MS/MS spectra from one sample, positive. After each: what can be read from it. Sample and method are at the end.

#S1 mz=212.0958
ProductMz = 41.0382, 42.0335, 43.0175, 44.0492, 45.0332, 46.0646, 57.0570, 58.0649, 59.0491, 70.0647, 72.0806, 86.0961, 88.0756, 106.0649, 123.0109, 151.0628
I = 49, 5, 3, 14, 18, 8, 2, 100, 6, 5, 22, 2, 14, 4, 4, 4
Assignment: Likely C[N+](C)(CCO)CCCS(=O)(=O)[O-] (C7H18NO4S, [M]+). Class: Organic sulfonic acids and derivatives. Estimated probability 0.81. RT = 14.7 min.
Fragment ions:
- m/z 41.0382 C3H5+
- m/z 42.0335 C2H4N+
- m/z 44.0492 C2H6N+
- m/z 45.0332 C2H5O+
- m/z 46.0646 C2H8N+
- m/z 58.0649 C3H8N+ dimethyliminium
- m/z 59.0491 C3H7O+
- m/z 70.0647 C4H8N+
- m/z 72.0806 C4H10N+
- m/z 88.0756 C4H10NO+
- m/z 106.0649 C7H8N+
- m/z 123.0109 C3H7O3S+ (loss of C4H11NO)
Ranked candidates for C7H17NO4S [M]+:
- C[N+](C)(CCO)CCCS(=O)(=O)[O-] (81%)
- none of these (19%)

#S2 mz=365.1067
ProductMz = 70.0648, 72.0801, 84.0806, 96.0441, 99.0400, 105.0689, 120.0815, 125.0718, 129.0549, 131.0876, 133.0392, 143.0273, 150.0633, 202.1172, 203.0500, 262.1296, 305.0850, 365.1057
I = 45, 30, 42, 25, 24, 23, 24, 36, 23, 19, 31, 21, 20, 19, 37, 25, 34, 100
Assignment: Mass differences fit C2H4O2 to 305.0850. By mass alone: 96.0441 C5H6NO+, 84.0806 C5H10N+, 70.0648 C4H8N+. Often a marker: 84.0806 (lysine or pipecolate immonium), 70.0648 (proline immonium); isomers are possible. No confident formula. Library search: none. RT = 16.3 min

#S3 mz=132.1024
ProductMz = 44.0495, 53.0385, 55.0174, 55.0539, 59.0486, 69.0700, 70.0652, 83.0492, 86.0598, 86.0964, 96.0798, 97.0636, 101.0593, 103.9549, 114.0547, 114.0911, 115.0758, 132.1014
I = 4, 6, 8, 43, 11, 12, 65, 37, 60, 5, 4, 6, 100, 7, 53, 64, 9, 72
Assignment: [M+H]+ of C6H13NO2; a weak lead is 5-(methylamino)pentanoic acid, CNCCCCC(=O)O or something close to it. Estimated probability 0.56. RT = 15.8 min.
Fragment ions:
- m/z 53.0385 C4H5+ (loss of C2H9NO2)
- m/z 55.0174 C3H3O+ (loss of C3H11NO)
- m/z 55.0539 C4H7+ (loss of C2H7NO2)
- m/z 59.0486 C3H7O+ (loss of C3H7NO)
- m/z 69.0700 C5H9+ (loss of CH5NO2)
- m/z 70.0652 C4H8N+ (loss of C2H6O2)
- m/z 83.0492 C5H7O+ (loss of CH7NO)
- m/z 86.0598 C4H8NO+ (loss of C2H6O)
- m/z 86.0964 C5H12N+ (loss of CH2O2)
- m/z 101.0593 C5H9O2+ (loss of CH5N)
- m/z 114.0911 C6H12NO+ (loss of H2O)
- m/z 115.0758 C6H11O2+ (loss of NH3)
- m/z 132.1014 C6H14NO2+ precursor
Ranked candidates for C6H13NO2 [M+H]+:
- 5-(methylamino)pentanoic acid, CNCCCCC(=O)O (56%)
- none of these (44%)

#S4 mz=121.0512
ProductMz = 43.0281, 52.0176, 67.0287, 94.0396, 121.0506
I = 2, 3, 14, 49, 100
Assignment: Likely Purine, c1ncc2nc[nH]c2n1 (C5H4N4, [M+H]+). Estimated probability 0.86. RT = 16.1 min.
Fragment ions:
- m/z 52.0176 C3H2N+ (loss of C2H3N3)
- m/z 67.0287 C3H3N2+ (loss of C2H2N2)
- m/z 94.0396 C4H4N3+ (loss of HCN)
- m/z 121.0506 C5H5N4+ precursor
Ranked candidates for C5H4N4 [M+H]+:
- Purine, c1ncc2nc[nH]c2n1 (86%)
- none of these (14%)

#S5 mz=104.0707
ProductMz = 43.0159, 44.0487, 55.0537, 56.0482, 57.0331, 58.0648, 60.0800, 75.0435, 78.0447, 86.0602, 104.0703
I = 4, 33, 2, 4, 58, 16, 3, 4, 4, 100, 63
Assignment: [M+H]+ of C4H9NO2; a weak lead is 3-aminoisobutanoic acid, CC(CN)C(=O)O or something close to it. Estimated probability 0.67. RT = 16.0 min.
Fragment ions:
- m/z 44.0487 C2H6N+ (loss of C2H4O2)
- m/z 57.0331 C3H5O+ (loss of CH5NO)
- m/z 58.0648 C3H8N+ (loss of CH2O2)
- m/z 75.0435 C3H7O2+ (loss of CH3N)
- m/z 86.0602 C4H8NO+ (loss of H2O)
- m/z 104.0703 C4H10NO2+ precursor
Ranked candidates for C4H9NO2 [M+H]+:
- 3-aminoisobutanoic acid, CC(CN)C(=O)O (39%)
- none of these (61%)

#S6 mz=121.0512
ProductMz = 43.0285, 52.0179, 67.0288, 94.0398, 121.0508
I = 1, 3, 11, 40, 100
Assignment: Likely Purine, c1ncc2nc[nH]c2n1 (C5H4N4, [M+H]+). Estimated probability 0.86. RT = 15.1 min.
Fragment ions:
- m/z 52.0179 C3H2N+ (loss of C2H3N3)
- m/z 67.0288 C3H3N2+ (loss of C2H2N2)
- m/z 94.0398 C4H4N3+ (loss of HCN)
- m/z 121.0508 C5H5N4+ precursor
Ranked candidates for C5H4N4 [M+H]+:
- Purine, c1ncc2nc[nH]c2n1 (86%)
- none of these (14%)

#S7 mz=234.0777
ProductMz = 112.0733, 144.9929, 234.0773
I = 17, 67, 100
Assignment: C7H17NNaO4S+; most likely C7H17NO4S as [M+Na]+. No structure assigned. Class: Organic sulfonic acids and derivatives. Estimated probability 0.99. RT = 15.9 min.
Fragment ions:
- m/z 112.0733 C4H11NNaO+
- m/z 144.9929 C3H6NaO3S+ (loss of C4H11NO)
- m/z 234.0773 C7H17NNaO4S+ precursor
Ranked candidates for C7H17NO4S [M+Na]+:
- C[N+](C)(CCO)CCCS(=O)(=O)[O-] (54%)
- none of these (46%)

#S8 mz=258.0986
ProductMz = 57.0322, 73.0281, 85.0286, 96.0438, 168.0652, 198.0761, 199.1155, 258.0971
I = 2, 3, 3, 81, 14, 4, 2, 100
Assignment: Mass differences fit C6H10O5 to 96.0438. Formula candidates: C11H16NO6+ (74% of fragment height). The first would be C11H15NO6 as [M+H]+. If C11H16NO6+: main product ions: 198.0761 C9H12NO4+, 168.0652 C8H10NO3+, 96.0438 C5H6NO+, 73.0281 C3H5O2+. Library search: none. RT = 15.4 min

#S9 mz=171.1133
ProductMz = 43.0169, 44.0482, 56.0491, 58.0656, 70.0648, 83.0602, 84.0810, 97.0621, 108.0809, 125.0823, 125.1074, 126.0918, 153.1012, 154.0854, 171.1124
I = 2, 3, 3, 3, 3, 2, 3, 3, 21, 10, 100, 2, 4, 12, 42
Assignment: C8H15N2O2+; most likely C8H14N2O2 as [M+H]+. No structure assigned. Class: Carboxylic acids and derivatives. Estimated probability 0.88. RT = 15.7 min.
Fragment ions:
- m/z 108.0809 C7H10N+ (loss of CH5NO2)
- m/z 125.1074 C7H13N2+ (loss of CH2O2)
- m/z 153.1012 C8H13N2O+ (loss of H2O)
- m/z 154.0854 C8H12NO2+ (loss of NH3)
- m/z 171.1124 C8H15N2O2+ precursor

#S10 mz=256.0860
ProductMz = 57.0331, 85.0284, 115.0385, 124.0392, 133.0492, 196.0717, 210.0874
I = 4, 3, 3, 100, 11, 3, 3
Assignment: By mass alone: 133.0492 C5H9O4+, 124.0392 C6H6NO2+. Formula candidates: C8H18NO6S+ (80% of fragment height). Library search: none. RT = 14.6 min

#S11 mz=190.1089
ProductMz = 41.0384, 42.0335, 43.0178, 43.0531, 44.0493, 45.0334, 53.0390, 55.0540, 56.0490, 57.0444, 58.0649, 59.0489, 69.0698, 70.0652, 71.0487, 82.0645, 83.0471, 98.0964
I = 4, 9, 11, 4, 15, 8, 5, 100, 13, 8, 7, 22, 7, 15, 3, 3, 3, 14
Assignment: Mass differences fit C6H10O4 to 44.0493. By mass alone: 98.0964 C6H12N+, 70.0652 C4H8N+, 69.0698 C5H9+, 59.0489 C3H7O+, 58.0649 C3H8N+, 57.0444 C2H5N2+, 56.0490 C3H6N+, 55.0540 C4H7+, 45.0334 C2H5O+, 44.0493 C2H6N+, 43.0178 C2H3O+, 42.0335 C2H4N+. Often a marker: 70.0652 (proline immonium); isomers are possible. Formula candidates: C9H12N5+ (65% of fragment height). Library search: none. RT = 15.0 min

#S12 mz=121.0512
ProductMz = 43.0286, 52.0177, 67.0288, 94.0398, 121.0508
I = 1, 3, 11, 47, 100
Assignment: Likely Purine, c1ncc2nc[nH]c2n1 (C5H4N4, [M+H]+). Estimated probability 0.86. RT = 15.6 min.
Fragment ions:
- m/z 52.0177 C3H2N+ (loss of C2H3N3)
- m/z 67.0288 C3H3N2+ (loss of C2H2N2)
- m/z 94.0398 C4H4N3+ (loss of HCN)
- m/z 121.0508 C5H5N4+ precursor
Ranked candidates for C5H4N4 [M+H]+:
- Purine, c1ncc2nc[nH]c2n1 (86%)
- none of these (14%)

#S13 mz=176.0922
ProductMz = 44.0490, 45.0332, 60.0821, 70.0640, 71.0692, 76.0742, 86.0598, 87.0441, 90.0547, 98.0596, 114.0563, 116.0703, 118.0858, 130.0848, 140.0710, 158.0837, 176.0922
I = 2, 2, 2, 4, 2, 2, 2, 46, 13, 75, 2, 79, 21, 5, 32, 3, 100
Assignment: Likely Spermidic acid, O=C(O)CCCNCCC(=O)O (C7H13NO4, [M+H]+). Class: Carboxylic acids and derivatives. Estimated probability 0.71. RT = 15.6 min.
Fragment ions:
- m/z 87.0441 C4H7O2+ from *CCCC(=O)O
- m/z 90.0547 C3H8NO2+ (loss of C4H6O2)
- m/z 98.0596 C5H8NO+ (loss of C2H6O3)
- m/z 116.0703 C5H10NO2+ (loss of C2H4O2)
- m/z 118.0858 C5H12NO2+ (loss of C2H2O2)
- m/z 140.0710 C7H10NO2+ (loss of 2 H2O)
- m/z 176.0922 C7H14NO4+ precursor
Ranked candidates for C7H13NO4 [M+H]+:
- Spermidic acid, O=C(O)CCCNCCC(=O)O (71%)
- none of these (29%)

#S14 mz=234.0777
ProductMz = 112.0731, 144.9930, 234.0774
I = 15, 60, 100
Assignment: C7H17NNaO4S+; most likely C7H17NO4S as [M+Na]+. No structure assigned. Class: Organic sulfonic acids and derivatives. Estimated probability 0.99. RT = 16.4 min.
Fragment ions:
- m/z 112.0731 C4H11NNaO+
- m/z 144.9930 C3H6NaO3S+ (loss of C4H11NO)
- m/z 234.0774 C7H17NNaO4S+ precursor
Ranked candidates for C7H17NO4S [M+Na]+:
- C[N+](C)(CCO)CCCS(=O)(=O)[O-] (54%)
- none of these (46%)

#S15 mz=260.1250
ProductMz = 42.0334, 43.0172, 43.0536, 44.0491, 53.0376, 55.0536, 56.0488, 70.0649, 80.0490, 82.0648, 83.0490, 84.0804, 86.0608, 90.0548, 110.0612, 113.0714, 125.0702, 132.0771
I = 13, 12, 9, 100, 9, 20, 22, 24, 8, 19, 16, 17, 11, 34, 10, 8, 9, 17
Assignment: Ion formula C10H18N3O5+; adduct and structure open. A better scan would help confirm this. Estimated probability 0.97. RT = 15.1 min.
Fragment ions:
- m/z 42.0334 C2H4N+
- m/z 43.0172 C2H3O+
- m/z 43.0536 C3H7+
- m/z 44.0491 C2H6N+
- m/z 53.0376 C4H5+
- m/z 55.0536 C4H7+
- m/z 56.0488 C3H6N+
- m/z 70.0649 C4H8N+
- m/z 80.0490 C5H6N+
- m/z 82.0648 C5H8N+
- m/z 83.0490 C5H7O+
- m/z 84.0804 C5H10N+
- m/z 86.0608 C4H8NO+
- m/z 90.0548 C3H8NO2+
- m/z 113.0714 C5H9N2O+
- m/z 125.0702 C6H9N2O+
- m/z 132.0771 C4H10N3O2+

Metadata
Organism: Mus musculus
MS platform: Agilent 6545 series quadrupole
Preparation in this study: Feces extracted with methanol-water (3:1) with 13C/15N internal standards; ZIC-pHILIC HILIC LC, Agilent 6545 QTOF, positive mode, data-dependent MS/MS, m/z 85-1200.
Sample metadata: mouse group: A; strain: C57BL/6; material: feces; time: day 5
Data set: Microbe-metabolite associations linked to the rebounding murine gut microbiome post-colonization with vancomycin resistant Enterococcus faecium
